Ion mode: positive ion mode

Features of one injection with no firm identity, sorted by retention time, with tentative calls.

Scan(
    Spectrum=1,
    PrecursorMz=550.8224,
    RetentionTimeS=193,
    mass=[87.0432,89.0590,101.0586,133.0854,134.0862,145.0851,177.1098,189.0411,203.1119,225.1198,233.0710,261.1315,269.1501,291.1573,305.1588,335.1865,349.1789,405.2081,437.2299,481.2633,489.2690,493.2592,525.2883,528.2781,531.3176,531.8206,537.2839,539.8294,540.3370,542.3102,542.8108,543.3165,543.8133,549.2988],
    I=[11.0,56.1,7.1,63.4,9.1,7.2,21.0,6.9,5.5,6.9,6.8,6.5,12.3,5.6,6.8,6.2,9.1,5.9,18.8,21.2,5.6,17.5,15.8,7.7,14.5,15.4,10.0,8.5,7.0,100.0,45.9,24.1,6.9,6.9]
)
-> Low-mass fragments fit 89.0590 C4H9O2+, 87.0432 C4H7O2+. Commonly read as 89.0590 (polyethylene glycol unit), though other structures fit.

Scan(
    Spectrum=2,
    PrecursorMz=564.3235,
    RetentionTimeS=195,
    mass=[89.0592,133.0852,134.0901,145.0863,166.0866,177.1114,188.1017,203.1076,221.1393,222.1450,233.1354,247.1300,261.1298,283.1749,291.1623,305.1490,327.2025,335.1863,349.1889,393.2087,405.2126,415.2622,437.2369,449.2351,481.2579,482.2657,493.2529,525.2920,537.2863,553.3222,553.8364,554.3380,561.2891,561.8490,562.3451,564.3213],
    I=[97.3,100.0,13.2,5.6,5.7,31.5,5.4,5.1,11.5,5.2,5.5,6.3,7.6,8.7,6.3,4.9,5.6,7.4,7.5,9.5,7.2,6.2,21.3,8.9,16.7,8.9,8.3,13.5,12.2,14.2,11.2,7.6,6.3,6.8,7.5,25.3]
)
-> Low-mass fragments fit 166.0866 C9H12NO2+, 145.0863 C7H13O3+, 89.0592 C4H9O2+. Commonly read as 89.0592 (polyethylene glycol unit), though other structures fit.

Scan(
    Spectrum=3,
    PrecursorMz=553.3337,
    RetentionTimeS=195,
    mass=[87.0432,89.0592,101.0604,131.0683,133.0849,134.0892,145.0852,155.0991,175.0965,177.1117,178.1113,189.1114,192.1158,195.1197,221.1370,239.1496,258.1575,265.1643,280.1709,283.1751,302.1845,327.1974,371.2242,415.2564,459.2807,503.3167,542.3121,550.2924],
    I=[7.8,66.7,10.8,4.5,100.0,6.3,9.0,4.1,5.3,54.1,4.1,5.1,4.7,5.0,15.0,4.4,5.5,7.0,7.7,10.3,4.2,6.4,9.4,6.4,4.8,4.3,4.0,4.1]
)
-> Low-mass fragments fit 89.0592 C4H9O2+, 87.0432 C4H7O2+. Commonly read as 89.0592 (polyethylene glycol unit), though other structures fit.

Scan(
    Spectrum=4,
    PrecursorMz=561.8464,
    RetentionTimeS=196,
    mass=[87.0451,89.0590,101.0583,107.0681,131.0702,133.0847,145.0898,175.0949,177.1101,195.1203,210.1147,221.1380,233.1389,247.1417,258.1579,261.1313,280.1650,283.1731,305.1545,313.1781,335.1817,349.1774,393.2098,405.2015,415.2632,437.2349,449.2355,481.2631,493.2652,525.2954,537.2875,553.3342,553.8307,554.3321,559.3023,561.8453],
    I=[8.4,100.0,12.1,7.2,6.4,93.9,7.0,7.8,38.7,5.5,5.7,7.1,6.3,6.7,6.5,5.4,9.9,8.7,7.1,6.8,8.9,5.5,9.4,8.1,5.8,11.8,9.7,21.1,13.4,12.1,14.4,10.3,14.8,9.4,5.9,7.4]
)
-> Low-mass fragments fit 131.0702 C6H11O3+, 89.0590 C4H9O2+. Commonly read as 89.0590 (polyethylene glycol unit), though other structures fit.

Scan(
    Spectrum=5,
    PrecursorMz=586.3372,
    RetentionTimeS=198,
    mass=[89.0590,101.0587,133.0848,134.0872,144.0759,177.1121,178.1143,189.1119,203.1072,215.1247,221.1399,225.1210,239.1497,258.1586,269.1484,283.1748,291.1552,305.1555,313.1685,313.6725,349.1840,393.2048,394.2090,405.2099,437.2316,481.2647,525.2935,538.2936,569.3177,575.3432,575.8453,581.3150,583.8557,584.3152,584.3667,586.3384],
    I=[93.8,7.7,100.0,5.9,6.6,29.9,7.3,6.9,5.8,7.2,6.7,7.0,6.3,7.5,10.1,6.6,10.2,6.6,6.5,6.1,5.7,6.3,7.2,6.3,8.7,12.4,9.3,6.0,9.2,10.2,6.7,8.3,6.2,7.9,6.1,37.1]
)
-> Low-mass fragments fit 144.0759 C5H10N3O2+, 89.0590 C4H9O2+. Commonly read as 89.0590 (polyethylene glycol unit), though other structures fit.

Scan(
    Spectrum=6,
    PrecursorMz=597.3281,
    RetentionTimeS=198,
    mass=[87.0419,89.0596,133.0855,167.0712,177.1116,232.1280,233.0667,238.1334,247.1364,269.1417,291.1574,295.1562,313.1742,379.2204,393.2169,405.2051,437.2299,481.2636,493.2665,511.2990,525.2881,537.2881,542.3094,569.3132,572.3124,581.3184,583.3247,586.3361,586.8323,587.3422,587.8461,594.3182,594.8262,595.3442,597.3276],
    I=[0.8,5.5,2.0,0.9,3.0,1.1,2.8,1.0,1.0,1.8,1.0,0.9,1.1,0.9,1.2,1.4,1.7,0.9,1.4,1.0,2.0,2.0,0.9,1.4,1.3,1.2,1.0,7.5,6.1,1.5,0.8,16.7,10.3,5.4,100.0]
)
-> Low-mass fragments fit 133.0855 C6H13O3+, 89.0596 C4H9O2+. Commonly read as 89.0596 (polyethylene glycol unit), though other structures fit.

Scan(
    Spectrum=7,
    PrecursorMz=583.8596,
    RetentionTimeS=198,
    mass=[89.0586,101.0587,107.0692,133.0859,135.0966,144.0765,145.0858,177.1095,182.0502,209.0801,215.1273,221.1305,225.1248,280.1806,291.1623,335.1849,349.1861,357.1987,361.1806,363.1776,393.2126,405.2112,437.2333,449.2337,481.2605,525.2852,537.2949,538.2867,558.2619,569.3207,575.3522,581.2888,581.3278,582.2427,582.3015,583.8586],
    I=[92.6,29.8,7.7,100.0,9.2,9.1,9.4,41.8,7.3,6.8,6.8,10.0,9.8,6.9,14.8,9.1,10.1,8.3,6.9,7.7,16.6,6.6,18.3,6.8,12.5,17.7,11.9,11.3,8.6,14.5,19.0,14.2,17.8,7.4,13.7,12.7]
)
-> Low-mass fragments fit 145.0858 C7H13O3+, 144.0765 C5H10N3O2+, 133.0859 C6H13O3+. Commonly read as 133.0859 (polyethylene glycol unit), though other structures fit.

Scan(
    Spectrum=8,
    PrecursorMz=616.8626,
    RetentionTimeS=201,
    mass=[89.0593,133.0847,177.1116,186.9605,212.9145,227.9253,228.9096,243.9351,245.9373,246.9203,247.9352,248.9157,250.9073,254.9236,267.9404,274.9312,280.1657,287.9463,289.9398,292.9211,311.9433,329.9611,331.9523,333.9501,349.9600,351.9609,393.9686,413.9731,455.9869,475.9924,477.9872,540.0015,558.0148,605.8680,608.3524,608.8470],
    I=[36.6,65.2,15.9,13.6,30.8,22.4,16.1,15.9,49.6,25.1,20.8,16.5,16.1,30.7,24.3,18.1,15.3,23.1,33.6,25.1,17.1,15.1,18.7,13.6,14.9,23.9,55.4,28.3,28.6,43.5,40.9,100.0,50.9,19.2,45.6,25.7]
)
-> Reads as inorganic or metal-containing ion. A better scan would help confirm this. Confidence 0.78.

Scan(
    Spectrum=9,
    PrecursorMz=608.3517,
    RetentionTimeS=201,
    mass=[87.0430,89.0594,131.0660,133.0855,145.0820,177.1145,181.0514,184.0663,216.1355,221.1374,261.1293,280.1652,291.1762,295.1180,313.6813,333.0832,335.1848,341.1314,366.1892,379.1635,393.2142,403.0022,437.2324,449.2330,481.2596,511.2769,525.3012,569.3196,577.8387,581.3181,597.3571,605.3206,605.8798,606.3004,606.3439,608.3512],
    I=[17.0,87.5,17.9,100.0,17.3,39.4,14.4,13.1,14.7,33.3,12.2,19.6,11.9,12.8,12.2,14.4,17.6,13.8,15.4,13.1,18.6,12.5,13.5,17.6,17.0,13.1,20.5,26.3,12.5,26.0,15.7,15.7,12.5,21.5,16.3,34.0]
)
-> Low-mass fragments fit 133.0855 C6H13O3+, 89.0594 C4H9O2+. Commonly read as 133.0855 (polyethylene glycol unit), 89.0594 (polyethylene glycol unit), though other structures fit.

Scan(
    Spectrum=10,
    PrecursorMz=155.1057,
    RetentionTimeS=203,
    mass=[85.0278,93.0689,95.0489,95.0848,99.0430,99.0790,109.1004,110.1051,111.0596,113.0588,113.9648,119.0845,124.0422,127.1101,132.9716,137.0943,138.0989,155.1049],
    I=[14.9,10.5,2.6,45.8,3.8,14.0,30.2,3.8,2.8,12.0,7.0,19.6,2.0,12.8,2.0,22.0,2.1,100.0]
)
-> Losses from the precursor: H2O to 137.0943, 2 H2O to 119.0845, CH2O2 to 109.1004, C2H4O2 to 95.0848. Low-mass fragments fit 109.1004 C8H13+, 95.0848 C7H11+, 95.0489 C6H7O+, 85.0278 C4H5O2+.

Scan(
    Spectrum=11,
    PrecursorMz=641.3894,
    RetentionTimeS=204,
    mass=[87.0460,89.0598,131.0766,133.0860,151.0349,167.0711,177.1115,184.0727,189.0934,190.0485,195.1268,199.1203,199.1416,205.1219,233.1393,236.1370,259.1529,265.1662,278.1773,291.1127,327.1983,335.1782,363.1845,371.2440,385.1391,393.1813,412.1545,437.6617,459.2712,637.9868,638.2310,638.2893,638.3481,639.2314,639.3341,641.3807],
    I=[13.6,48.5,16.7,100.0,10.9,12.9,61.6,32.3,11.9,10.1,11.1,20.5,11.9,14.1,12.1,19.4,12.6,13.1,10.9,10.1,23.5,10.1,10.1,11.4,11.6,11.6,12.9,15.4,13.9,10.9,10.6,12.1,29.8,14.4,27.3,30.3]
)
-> Low-mass fragments fit 133.0860 C6H13O3+, 89.0598 C4H9O2+. Commonly read as 133.0860 (polyethylene glycol unit), 89.0598 (polyethylene glycol unit), though other structures fit.

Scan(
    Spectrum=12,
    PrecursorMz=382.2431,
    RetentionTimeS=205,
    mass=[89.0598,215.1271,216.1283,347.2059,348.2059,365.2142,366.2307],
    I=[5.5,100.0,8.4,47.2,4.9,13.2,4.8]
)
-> C17H36NO8+; most likely C17H32O8 as [M+NH4]+. No structure assigned. Much of the strong signal is not assigned to this ion.

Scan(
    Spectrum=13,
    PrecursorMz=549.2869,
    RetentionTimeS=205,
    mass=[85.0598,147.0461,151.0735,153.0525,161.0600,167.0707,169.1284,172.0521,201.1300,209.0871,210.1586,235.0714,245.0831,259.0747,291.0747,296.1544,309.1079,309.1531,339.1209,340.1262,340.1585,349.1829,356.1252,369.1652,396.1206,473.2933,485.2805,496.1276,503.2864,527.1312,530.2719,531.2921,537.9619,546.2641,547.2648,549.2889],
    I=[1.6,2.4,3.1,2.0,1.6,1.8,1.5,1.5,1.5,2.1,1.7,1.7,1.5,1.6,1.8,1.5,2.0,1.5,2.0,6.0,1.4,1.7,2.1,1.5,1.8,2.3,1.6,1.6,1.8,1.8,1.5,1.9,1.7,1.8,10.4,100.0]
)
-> Best ion formula, uncertain: C24H46NaO12+. Another ion of the same compound would help confirm this.

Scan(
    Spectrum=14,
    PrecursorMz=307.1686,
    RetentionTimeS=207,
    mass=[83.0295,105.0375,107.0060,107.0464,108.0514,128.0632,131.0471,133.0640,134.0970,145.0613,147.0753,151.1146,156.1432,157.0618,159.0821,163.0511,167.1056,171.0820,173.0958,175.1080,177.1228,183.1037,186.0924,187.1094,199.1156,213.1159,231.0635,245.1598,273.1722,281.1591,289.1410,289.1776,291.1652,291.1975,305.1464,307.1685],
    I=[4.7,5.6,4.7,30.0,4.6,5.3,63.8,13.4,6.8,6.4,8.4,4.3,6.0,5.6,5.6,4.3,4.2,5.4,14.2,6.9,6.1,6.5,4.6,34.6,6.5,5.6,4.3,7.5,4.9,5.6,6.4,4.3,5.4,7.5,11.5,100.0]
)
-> The ion is C21H23O2+. May be an in-source fragment. Much of the strong signal is not assigned to this ion.

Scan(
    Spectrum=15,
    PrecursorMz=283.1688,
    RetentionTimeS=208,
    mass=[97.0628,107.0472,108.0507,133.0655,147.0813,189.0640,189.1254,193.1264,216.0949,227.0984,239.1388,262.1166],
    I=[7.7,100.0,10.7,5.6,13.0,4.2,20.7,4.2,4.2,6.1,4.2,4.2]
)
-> C19H23O2+; most likely C19H22O2 as [M+H]+. No structure assigned. Much of the strong signal is not assigned to this ion.

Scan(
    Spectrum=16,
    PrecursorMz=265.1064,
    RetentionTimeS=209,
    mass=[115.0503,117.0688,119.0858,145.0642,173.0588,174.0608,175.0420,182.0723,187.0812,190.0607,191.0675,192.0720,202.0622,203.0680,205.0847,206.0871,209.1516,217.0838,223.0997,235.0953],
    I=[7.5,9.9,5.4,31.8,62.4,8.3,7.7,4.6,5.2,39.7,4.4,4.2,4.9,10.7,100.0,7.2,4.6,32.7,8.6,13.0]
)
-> The ion is C14H17O5+. A better scan would help confirm this. Confidence 0.97.
Peak formulas, by exact mass: m/z 235.0953 C13H15O4+ (loss of CH2O); m/z 205.0847 C12H13O3+ (loss of C2H4O2); m/z 173.0588 C11H9O2+ (loss of C3H8O3); m/z 145.0642 C10H9O+; m/z 119.0858 C9H11+; m/z 117.0688 C9H9+
